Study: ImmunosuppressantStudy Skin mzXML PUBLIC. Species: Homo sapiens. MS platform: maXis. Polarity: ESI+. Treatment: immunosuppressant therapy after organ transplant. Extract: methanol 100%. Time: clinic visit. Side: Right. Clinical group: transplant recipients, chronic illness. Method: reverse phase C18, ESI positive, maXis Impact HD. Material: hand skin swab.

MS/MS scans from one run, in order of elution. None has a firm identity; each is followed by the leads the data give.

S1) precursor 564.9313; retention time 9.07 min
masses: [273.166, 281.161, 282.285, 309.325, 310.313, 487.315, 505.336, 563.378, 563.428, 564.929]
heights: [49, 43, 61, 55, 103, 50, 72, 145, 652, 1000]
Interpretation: No annotation.

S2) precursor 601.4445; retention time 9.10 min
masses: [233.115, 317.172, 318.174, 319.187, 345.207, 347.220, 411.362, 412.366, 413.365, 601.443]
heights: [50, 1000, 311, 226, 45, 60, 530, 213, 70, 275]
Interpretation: Ion formula probably C37H61O6+. This scan alone may not settle the call.

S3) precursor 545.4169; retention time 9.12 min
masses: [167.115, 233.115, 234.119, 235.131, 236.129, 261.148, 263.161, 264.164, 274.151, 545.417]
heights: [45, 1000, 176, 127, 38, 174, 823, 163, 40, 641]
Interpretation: Ion formula probably C34H57O5+. This scan alone may not settle the call. Much of the strong signal is not assigned to this ion.

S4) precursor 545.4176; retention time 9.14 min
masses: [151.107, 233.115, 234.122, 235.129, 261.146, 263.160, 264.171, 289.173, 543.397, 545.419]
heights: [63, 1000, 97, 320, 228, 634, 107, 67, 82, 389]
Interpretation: Ion formula probably C34H57O5+. This scan alone may not settle the call.

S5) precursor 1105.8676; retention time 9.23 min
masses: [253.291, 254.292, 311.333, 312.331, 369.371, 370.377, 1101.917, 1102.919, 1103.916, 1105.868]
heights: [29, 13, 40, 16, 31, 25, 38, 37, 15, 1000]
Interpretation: Ion formula probably C60H122NaO15+. Another ion of the same compound would help confirm this.

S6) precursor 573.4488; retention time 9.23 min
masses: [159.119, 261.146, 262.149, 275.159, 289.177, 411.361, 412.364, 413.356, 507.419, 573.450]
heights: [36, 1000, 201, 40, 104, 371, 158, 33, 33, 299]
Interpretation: Ion formula probably C36H61O5+. This scan alone may not settle the call. Much of the strong signal is not assigned to this ion.

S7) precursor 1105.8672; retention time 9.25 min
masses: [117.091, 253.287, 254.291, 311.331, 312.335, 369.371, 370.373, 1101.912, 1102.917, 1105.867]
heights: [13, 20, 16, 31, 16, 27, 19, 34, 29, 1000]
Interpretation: Ion formula probably C60H122NaO15+. Another ion of the same compound would help confirm this.

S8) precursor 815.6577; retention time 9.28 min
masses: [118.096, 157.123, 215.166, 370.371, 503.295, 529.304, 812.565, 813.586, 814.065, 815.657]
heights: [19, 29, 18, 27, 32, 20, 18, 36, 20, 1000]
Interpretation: Ion formula probably C45H92NaO10+. Another ion of the same compound would help confirm this.

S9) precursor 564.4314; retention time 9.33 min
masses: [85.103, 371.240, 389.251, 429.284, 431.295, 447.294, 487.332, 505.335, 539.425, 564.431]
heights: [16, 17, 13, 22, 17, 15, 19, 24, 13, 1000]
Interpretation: Ion formula probably C32H60NaO6+. What was isolated is the M+1 isotope of that ion.

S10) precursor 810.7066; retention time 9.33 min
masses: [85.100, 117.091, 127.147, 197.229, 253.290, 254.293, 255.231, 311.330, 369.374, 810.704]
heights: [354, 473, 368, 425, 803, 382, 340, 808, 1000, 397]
annotation: ["C6H13+", "C6H13O2+", "C9H19+", null, "C18H37+", null, "C16H31O2+", "C21H43O+", "C24H49O2+", "C45H96NO10+ precursor"]
Interpretation: Ion formula probably C45H96NO10+. Likely class: Organooxygen compounds.

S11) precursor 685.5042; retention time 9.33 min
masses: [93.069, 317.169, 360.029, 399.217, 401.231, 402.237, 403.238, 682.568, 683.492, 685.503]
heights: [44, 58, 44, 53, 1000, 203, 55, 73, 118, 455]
annotation: ["C7H9+", null, null, "C22H32NaO5+", "C22H34NaO5+", null, null, null, null, "C40H70NaO7+ precursor"]
Interpretation: Ion formula probably C40H70NaO7+.

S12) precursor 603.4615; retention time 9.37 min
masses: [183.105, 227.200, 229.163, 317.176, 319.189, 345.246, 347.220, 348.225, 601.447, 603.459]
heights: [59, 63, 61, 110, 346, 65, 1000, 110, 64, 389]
annotation: [null, "C14H27O2+", null, "C19H25O4+", "C19H27O4+", null, "C21H31O4+", null, null, "C37H63O6+ precursor"]
Interpretation: Ion formula probably C37H63O6+.

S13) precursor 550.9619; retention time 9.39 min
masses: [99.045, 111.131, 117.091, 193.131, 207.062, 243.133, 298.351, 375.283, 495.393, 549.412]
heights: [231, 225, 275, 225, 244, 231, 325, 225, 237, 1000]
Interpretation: Fragments with one fitting formula: 117.091 C6H13O2+, 99.045 C5H7O2+.
